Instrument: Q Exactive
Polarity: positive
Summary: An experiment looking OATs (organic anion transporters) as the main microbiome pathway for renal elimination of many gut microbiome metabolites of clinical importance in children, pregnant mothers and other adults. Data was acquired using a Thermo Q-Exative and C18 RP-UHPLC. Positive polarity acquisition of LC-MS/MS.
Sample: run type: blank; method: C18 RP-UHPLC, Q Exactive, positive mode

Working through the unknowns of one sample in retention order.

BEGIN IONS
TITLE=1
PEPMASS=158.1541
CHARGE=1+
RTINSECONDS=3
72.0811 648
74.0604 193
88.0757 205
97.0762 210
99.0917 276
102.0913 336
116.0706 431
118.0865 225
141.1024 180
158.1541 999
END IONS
Ion C9H20NO+, likely [M+H]+ of C9H19NO; structure open.

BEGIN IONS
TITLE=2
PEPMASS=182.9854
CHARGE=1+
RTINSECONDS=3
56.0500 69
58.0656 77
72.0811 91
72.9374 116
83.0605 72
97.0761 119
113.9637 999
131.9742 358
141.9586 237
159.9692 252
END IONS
Likely inorganic or metal-containing ion. (p = 0.80)

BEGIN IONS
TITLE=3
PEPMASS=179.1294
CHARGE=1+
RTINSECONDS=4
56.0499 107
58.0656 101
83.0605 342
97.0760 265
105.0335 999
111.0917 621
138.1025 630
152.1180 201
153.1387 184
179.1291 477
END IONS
Tentative composition C9H15N4+. The call may need more than this one scan. (p = 0.82).
Peak formulas, by exact mass: 179.1291 C9H15N4+ precursor; 152.1180 C8H14N3+ (HCN lost); 138.1025 C7H12N3+ (C2H3N lost); 111.0917 C6H11N2+ (C3H4N2 lost); 97.0760 C5H9N2+ (C4H6N2 lost); 83.0605 C4H7N2+ (C5H8N2 lost); 58.0656 C3H8N+; 56.0499 C3H6N+

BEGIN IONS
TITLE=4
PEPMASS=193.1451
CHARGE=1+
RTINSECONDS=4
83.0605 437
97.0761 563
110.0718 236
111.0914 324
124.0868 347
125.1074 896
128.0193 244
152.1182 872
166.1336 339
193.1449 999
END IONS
Tentative composition C10H17N4+. This ion alone may not settle the call. (p = 0.90).
Peak formulas, by exact mass: 193.1449 C10H17N4+ precursor; 166.1336 C9H16N3+ (HCN lost); 152.1182 C8H14N3+ (C2H3N lost); 125.1074 C7H13N2+ (C3H4N2 lost); 124.0868 C6H10N3+ (C4H7N lost); 111.0914 C6H11N2+ (C4H6N2 lost); 110.0718 C5H8N3+ (C5H9N lost); 97.0761 C5H9N2+ (C5H8N2 lost); 83.0605 C4H7N2+

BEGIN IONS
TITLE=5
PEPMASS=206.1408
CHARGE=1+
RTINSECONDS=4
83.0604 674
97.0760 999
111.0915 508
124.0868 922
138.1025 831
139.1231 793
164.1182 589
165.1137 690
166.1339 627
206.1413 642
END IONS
Tentative composition C10H16N5+. The call may need more than this one scan. (p = 0.74).
Peak formulas, by exact mass: 206.1413 C10H16N5+ precursor; 166.1339 C9H16N3+ (CN2 lost); 165.1137 C8H13N4+ (C2H3N lost); 164.1182 C9H14N3+ (CH2N2 lost); 139.1231 C8H15N2+ (C2HN3 lost); 138.1025 C7H12N3+ (C3H4N2 lost); 124.0868 C6H10N3+ (C4H6N2 lost); 111.0915 C6H11N2+ (C4H5N3 lost); 97.0760 C5H9N2+; 83.0604 C4H7N2+

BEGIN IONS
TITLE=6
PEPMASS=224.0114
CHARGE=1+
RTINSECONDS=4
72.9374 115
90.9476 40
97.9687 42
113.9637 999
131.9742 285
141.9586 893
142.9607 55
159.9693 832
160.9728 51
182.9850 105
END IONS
Likely inorganic or metal-containing ion. (p = 0.80)

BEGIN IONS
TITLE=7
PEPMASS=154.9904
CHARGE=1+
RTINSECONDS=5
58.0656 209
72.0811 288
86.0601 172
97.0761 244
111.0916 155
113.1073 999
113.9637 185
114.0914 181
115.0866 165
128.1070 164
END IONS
Reads as iron adduct ion (FeC4H7N2O+). A better scan would help confirm this. (p = 0.90)

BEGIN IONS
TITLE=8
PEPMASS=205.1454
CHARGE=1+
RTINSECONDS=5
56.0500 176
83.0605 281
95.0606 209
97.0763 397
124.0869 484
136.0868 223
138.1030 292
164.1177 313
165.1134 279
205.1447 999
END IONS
Tentative composition C11H17N4+. (p = 0.81).
Peak formulas, by exact mass: 205.1447 C11H17N4+ precursor; 165.1134 C8H13N4+ (C3H4 lost); 164.1177 C9H14N3+ (C2H3N lost); 138.1030 C7H12N3+ (C4H5N lost); 136.0868 C7H10N3+ (C4H7N lost); 124.0869 C6H10N3+ (C5H7N lost); 97.0763 C5H9N2+; 95.0606 C5H7N2+; 83.0605 C4H7N2+; 56.0500 C3H6N+

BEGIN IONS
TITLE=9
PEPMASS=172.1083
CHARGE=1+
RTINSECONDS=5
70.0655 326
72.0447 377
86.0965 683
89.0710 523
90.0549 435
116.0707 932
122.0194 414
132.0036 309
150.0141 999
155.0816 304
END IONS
Tentative composition C7H14N3O2+. (p = 0.73).
Peak formulas, by exact mass: 155.0816 C7H11N2O2+ (NH3 lost); 116.0707 C5H10NO2+ (C2H4N2 lost); 90.0549 C3H8NO2+ (C4H6N2 lost); 89.0710 C3H9N2O+ (C4H5NO lost); 86.0965 C5H12N+ (C2H2N2O2 lost); 72.0447 C3H6NO+; 70.0655 C4H8N+

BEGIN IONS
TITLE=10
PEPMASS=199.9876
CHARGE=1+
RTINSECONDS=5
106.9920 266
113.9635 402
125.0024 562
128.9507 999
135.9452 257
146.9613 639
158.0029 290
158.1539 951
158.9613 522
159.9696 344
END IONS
Reads as iron adduct ion (FeC5H8N2O3+). (p = 0.93)

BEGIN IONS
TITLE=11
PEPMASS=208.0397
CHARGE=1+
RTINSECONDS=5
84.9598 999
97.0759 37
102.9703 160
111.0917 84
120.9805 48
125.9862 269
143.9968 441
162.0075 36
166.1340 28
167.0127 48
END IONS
Reads as calcium adduct ion (CaC7H10N3O2+). (p = 0.60)

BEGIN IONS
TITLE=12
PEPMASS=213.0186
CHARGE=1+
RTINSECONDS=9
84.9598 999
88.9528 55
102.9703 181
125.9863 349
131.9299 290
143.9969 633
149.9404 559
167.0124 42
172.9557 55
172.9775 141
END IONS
Likely inorganic or metal-containing ion. (p = 0.80)

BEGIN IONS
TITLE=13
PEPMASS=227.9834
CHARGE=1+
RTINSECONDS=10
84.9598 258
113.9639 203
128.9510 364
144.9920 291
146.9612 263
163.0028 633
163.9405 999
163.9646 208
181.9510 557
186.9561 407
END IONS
Likely inorganic or metal-containing ion. (p = 0.80)

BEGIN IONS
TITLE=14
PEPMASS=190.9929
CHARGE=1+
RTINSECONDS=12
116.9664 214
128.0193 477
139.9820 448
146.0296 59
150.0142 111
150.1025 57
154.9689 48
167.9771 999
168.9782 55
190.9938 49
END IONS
Likely inorganic or metal-containing ion. (p = 0.80)

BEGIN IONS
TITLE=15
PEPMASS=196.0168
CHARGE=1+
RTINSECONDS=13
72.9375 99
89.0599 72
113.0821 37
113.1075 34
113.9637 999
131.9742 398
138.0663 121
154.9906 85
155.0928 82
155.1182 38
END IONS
Reads as iron adduct ion (FeC6H10N3O+). (p = 0.50)
